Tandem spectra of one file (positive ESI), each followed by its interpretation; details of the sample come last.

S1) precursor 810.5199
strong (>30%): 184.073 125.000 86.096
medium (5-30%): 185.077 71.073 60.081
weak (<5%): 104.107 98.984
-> Small ions: 86.096 C5H12N+, 60.081 C3H10N+. No formula scored well. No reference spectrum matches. Eluted at 8.8 min.

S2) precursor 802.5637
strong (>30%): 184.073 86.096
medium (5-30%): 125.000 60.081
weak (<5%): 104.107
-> Small ions: 86.096 C5H12N+, 60.081 C3H10N+. No formula scored well. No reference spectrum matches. Eluted at 8.9 min.

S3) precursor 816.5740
strong (>30%): 184.073 86.096 [C5H12N+]
medium (5-30%): 816.572 [C44H83NO10P+ precursor] 798.563 [C44H81NO9P+ loss of H2O] 125.000 [C2H6O4P+] 60.081 [C3H10N+]
weak (<5%): 71.073
-> Ion formula probably C44H83NO10P+. Eluted at 9.0 min.

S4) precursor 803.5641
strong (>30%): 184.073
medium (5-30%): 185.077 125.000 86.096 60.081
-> Ion formula probably C43H81NO10P+. The selected precursor is its M+1 isotope peak. Eluted at 9.0 min.

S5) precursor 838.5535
strong (>30%): 184.073
medium (5-30%): 838.559 [C44H82NNaO10P+ precursor] 779.481 [C41H73NaO10P+ loss of C3H9N] 185.077 125.000 86.096 [C5H12N+]
weak (<5%): 655.490 60.081 [C3H10N+]
-> Ion formula probably C44H82NNaO10P+. This ion alone may not settle the call. Eluted at 9.0 min.

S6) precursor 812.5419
strong (>30%): 184.073 86.096 [C5H12N+]
medium (5-30%): 812.540 [C44H79NO10P+ precursor] 753.466 [C41H70O10P+ loss of C3H9N] 629.474 146.982 125.000 [C2H6O4P+] 71.073 60.081 [C3H10N+]
-> C44H79NO10P+; most likely C44H78NO10P as [M+H]+. No structure assigned. Likely class: Glycerophospholipids. Eluted at 9.0 min.

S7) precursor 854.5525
strong (>30%): 184.073
medium (5-30%): 854.551 [C46H81NO11P+ precursor] 125.000 [C2H6O4P+] 86.096 [C5H12N+] 60.081 [C3H10N+]
weak (<5%): 795.461
-> A weak lead: PC 38:6;O3, C46H80NO11P, [M+H]+. Eluted at 9.0 min.

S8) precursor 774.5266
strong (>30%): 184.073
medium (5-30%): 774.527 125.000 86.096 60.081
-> Small ions: 86.096 C5H12N+, 60.081 C3H10N+. No formula scored well. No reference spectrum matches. Eluted at 9.0 min.

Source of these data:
Species: Mus musculus
Instrument: Q Exactive
Material: blood serum
Extract: 70% methanol
Dataset: BAAT knockout mouse metabolome
Accession: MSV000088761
